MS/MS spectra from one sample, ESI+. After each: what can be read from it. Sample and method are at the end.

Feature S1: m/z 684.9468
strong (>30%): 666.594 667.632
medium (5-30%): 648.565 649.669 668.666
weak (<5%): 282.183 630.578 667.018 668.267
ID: Likely inorganic or metal-containing ion. Eluted at 617 s.

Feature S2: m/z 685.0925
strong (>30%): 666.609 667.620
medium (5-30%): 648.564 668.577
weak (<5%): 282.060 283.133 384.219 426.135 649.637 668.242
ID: Likely inorganic or metal-containing ion. Eluted at 656 s.

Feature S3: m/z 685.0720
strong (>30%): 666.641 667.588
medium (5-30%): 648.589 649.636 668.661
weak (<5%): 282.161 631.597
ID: Likely inorganic or metal-containing ion. This scan alone may not settle the call. Eluted at 744 s.

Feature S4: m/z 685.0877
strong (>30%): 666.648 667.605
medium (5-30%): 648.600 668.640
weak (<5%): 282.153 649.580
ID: Likely inorganic or metal-containing ion. Eluted at 774 s.

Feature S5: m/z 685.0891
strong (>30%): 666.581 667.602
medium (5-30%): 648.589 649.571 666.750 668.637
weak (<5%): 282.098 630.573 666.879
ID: Likely inorganic or metal-containing ion. Eluted at 782 s.

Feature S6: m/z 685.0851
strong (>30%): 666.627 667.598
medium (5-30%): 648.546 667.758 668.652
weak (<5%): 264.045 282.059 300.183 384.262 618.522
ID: Likely inorganic or metal-containing ion. Eluted at 1032 s.

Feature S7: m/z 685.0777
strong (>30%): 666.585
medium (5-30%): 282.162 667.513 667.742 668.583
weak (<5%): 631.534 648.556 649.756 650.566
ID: Likely inorganic or metal-containing ion. Eluted at 1038 s.

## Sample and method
Organism or sample type: Fungi
Mass spectrometer: amaZon X
Preparation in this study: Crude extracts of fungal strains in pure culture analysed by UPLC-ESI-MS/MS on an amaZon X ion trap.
Setting: root endosphere isolate
Material: crude extract of pure fungal culture
Method: UPLC-ESI-MS/MS, amaZon X
Project: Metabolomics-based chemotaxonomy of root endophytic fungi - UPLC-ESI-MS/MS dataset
